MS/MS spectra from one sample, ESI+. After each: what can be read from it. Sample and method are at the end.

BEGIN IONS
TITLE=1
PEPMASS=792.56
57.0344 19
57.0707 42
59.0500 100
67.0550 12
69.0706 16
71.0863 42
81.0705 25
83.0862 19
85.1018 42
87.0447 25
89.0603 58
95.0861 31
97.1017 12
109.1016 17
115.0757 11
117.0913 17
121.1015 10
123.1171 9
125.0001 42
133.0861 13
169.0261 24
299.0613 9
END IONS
By mass alone: 123.1171 C9H15+, 121.1015 C9H13+, 117.0913 C6H13O2+, 115.0757 C6H11O2+, 109.1016 C8H13+, 97.1017 C7H13+, 95.0861 C7H11+, 89.0603 C4H9O2+, 87.0447 C4H7O2+, 85.1018 C6H13+, 83.0862 C6H11+, 81.0705 C6H9+, 71.0863 C5H11+, 69.0706 C5H9+, 67.0550 C5H7+, 59.0500 C3H7O+, 57.0707 C4H9+, 57.0344 C3H5O+. Possible markers: 89.0603 (polyethylene glycol unit). Formula: undetermined. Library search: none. RT 2213 s.

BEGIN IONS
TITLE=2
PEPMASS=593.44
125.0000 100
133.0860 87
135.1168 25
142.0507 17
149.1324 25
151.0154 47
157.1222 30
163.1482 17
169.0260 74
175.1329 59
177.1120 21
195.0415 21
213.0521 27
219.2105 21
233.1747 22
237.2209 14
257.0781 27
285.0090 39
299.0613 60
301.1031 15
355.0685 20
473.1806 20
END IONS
By mass alone: 163.1482 C12H19+, 142.0507 C6H8NO3+, 135.1168 C10H15+. Formula: undetermined. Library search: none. RT 2213 s.

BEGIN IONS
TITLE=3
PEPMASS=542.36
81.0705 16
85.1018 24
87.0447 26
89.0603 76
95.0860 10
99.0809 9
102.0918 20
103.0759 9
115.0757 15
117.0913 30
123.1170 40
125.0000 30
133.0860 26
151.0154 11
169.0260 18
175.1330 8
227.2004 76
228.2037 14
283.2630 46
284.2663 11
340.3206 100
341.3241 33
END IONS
By mass alone: 123.1170 C9H15+, 117.0913 C6H13O2+, 115.0757 C6H11O2+, 103.0759 C5H11O2+, 102.0918 C5H12NO+, 99.0809 C6H11O+, 95.0860 C7H11+, 89.0603 C4H9O2+, 87.0447 C4H7O2+, 85.1018 C6H13+, 81.0705 C6H9+. Possible markers: 89.0603 (polyethylene glycol unit). Formula: undetermined. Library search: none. RT 2214 s.

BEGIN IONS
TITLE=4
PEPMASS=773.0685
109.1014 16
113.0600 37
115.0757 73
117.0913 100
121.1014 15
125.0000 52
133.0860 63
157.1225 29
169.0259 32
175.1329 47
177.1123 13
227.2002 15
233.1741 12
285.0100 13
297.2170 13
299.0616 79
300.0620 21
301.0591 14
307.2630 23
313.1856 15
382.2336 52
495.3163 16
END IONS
By mass alone: 121.1014 C9H13+, 117.0913 C6H13O2+, 115.0757 C6H11O2+, 113.0600 C6H9O2+, 109.1014 C8H13+. Formula: undetermined. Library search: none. RT 2215 s.

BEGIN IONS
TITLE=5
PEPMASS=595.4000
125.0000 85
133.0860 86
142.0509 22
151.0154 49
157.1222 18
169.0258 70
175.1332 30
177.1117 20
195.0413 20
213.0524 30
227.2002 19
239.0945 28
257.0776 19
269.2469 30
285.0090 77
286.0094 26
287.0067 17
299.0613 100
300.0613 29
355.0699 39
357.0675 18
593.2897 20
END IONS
By mass alone: 142.0509 C6H8NO3+. Formula: undetermined. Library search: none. RT 2215 s.

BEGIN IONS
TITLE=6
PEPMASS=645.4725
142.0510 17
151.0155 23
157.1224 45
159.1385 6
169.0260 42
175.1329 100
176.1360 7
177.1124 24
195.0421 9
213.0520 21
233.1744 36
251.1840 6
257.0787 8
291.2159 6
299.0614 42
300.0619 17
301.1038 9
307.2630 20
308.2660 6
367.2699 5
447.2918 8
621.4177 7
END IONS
By mass alone: 159.1385 C9H19O2+, 142.0510 C6H8NO3+. Formula: undetermined. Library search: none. RT 2215 s.

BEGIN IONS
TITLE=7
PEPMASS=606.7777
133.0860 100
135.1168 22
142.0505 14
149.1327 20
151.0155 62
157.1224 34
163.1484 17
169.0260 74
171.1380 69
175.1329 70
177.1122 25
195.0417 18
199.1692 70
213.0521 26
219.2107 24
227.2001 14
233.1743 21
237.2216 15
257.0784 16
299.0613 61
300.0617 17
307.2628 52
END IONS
By mass alone: 163.1484 C12H19+, 149.1327 C11H17+, 142.0505 C6H8NO3+, 135.1168 C10H15+. Formula: undetermined. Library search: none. RT 2215 s.

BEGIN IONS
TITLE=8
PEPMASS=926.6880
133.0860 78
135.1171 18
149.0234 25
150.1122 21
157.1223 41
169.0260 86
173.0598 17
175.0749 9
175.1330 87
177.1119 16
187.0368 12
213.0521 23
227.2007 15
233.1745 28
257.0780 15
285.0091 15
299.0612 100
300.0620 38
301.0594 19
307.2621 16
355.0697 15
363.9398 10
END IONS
By mass alone: 135.1171 C10H15+. Formula: undetermined. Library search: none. RT 2216 s.

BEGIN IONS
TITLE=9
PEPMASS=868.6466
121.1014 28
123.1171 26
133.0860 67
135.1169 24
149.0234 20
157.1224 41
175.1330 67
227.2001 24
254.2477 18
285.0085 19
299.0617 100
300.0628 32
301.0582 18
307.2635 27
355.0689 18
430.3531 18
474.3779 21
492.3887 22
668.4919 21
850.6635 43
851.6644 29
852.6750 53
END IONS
By mass alone: 135.1169 C10H15+, 123.1171 C9H15+, 121.1014 C9H13+. Formula: undetermined. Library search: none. RT 2216 s.

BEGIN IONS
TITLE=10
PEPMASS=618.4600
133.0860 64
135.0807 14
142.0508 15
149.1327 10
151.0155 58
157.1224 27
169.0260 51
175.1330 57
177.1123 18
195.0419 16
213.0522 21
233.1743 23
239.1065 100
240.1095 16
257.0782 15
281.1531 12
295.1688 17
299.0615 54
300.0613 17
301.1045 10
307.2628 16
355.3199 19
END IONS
By mass alone: 149.1327 C11H17+, 142.0508 C6H8NO3+. Formula: undetermined. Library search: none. RT 2217 s.

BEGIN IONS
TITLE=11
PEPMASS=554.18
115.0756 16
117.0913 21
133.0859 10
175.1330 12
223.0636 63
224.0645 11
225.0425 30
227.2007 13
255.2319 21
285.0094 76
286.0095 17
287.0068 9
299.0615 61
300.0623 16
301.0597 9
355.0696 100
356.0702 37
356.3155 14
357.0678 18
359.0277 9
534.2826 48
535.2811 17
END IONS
Likely siloxane background ion. Estimated probability 0.95. RT 2218 s.

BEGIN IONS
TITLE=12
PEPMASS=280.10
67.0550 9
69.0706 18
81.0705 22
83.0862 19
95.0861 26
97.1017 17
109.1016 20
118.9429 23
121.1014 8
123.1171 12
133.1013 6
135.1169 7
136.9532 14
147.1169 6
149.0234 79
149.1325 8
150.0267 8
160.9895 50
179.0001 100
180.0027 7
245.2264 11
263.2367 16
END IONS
By mass alone: 149.1325 C11H17+, 147.1169 C11H15+, 135.1169 C10H15+, 123.1171 C9H15+, 121.1014 C9H13+, 109.1016 C8H13+, 97.1017 C7H13+, 95.0861 C7H11+, 83.0862 C6H11+, 81.0705 C6H9+, 69.0706 C5H9+, 67.0550 C5H7+. Formula: undetermined. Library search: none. RT 2219 s.

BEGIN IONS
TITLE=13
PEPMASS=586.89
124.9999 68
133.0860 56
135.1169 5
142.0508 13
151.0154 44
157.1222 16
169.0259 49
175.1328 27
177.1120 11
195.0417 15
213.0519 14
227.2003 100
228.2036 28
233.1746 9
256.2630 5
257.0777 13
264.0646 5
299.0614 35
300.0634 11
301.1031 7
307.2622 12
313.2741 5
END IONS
By mass alone: 142.0508 C6H8NO3+, 135.1169 C10H15+. Formula: undetermined. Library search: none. RT 2220 s.

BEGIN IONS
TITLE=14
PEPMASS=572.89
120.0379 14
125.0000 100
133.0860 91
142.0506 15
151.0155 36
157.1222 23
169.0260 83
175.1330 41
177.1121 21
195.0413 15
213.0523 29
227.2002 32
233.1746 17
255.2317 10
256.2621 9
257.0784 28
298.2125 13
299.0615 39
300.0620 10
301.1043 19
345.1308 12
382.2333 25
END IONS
By mass alone: 142.0506 C6H8NO3+. Formula: undetermined. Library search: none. RT 2221 s.

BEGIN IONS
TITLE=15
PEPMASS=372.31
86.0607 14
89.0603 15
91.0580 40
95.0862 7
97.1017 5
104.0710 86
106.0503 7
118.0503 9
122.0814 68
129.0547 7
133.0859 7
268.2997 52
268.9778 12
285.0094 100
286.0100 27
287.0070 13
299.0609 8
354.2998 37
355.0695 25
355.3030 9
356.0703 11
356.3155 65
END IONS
By mass alone: 122.0814 C4H12NO3+, 118.0503 C4H8NO3+, 106.0503 C3H8NO3+, 104.0710 C4H10NO2+, 97.1017 C7H13+, 95.0862 C7H11+, 89.0603 C4H9O2+, 86.0607 C4H8NO+. Possible markers: 89.0603 (polyethylene glycol unit). Formula: undetermined. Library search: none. RT 2221 s.

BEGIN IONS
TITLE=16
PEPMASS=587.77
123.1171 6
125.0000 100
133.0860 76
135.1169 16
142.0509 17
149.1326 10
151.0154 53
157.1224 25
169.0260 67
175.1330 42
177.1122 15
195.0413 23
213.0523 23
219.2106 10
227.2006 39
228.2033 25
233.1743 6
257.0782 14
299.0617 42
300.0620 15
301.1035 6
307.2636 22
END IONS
By mass alone: 149.1326 C11H17+, 142.0509 C6H8NO3+, 135.1169 C10H15+, 123.1171 C9H15+. Formula: undetermined. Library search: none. RT 2221 s.

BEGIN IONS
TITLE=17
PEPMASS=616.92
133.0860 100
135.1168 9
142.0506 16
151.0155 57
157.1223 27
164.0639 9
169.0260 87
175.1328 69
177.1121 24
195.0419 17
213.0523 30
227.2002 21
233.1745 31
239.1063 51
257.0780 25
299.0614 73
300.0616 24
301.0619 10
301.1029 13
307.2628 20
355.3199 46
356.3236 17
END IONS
By mass alone: 142.0506 C6H8NO3+, 135.1168 C10H15+. Formula: undetermined. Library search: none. RT 2221 s.

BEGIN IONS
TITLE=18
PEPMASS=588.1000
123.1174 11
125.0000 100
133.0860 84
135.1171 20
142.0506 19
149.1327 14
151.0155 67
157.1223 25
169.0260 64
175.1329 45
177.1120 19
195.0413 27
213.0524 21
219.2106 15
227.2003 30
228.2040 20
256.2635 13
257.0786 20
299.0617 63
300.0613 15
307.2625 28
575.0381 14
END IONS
By mass alone: 149.1327 C11H17+, 142.0506 C6H8NO3+, 135.1171 C10H15+, 123.1174 C9H15+. Formula: undetermined. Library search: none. RT 2222 s.

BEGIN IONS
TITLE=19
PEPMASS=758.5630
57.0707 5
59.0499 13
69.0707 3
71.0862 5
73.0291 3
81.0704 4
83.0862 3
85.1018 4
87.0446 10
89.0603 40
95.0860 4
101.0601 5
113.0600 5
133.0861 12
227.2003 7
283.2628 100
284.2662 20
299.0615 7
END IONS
By mass alone: 113.0600 C6H9O2+, 89.0603 C4H9O2+, 87.0446 C4H7O2+, 71.0862 C5H11+, 59.0499 C3H7O+, 57.0707 C4H9+. Possible markers: 89.0603 (polyethylene glycol unit). Formula: undetermined. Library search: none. RT 2223 s.

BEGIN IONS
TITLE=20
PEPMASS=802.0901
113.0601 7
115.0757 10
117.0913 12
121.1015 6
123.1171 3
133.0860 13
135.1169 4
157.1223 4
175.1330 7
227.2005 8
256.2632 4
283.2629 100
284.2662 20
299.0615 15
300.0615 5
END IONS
By mass alone: 121.1015 C9H13+, 117.0913 C6H13O2+, 115.0757 C6H11O2+, 113.0601 C6H9O2+. Formula: undetermined. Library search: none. RT 2223 s.

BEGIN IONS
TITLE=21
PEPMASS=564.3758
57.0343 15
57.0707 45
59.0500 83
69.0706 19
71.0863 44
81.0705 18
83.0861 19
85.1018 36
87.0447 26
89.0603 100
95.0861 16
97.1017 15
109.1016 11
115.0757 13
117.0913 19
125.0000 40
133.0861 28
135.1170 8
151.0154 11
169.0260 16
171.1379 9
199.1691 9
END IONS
By mass alone: 135.1170 C10H15+, 117.0913 C6H13O2+, 115.0757 C6H11O2+, 109.1016 C8H13+, 97.1017 C7H13+, 95.0861 C7H11+, 89.0603 C4H9O2+, 87.0447 C4H7O2+, 85.1018 C6H13+, 83.0861 C6H11+, 81.0705 C6H9+, 71.0863 C5H11+, 69.0706 C5H9+, 59.0500 C3H7O+, 57.0707 C4H9+, 57.0343 C3H5O+. Possible markers: 89.0603 (polyethylene glycol unit). Formula: undetermined. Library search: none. RT 2224 s.

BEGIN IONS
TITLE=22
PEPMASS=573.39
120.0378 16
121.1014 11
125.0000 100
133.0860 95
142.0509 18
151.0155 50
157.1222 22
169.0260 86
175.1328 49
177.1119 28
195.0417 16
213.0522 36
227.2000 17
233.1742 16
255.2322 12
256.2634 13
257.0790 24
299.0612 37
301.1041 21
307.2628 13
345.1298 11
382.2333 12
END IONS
By mass alone: 142.0509 C6H8NO3+, 121.1014 C9H13+. Formula: undetermined. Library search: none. RT 2224 s.

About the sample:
Organism: Theonella swinhoei
Mass spectrometer: Q Exactive
Study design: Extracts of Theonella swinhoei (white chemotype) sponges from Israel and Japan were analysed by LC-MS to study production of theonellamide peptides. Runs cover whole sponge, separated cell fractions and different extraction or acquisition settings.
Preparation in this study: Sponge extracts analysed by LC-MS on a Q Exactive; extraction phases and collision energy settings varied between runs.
Title: Theonella swinhoei (white chemotype)
